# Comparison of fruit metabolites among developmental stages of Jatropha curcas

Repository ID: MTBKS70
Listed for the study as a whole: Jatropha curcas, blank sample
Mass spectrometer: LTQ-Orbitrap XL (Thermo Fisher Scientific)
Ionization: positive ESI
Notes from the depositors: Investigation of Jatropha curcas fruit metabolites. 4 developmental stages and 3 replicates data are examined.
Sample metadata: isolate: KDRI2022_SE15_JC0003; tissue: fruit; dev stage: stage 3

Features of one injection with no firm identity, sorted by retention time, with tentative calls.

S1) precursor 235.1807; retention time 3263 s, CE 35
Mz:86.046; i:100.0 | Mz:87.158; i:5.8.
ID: Tentative composition C14H23N2O+. A better scan would help confirm this.

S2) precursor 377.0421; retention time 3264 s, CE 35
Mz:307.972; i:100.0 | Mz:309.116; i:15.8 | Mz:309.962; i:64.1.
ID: Likely inorganic or metal-containing ion.

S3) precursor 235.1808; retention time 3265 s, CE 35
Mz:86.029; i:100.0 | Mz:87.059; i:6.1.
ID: Tentative composition C14H23N2O+. Much of the strong signal is not assigned to this ion.
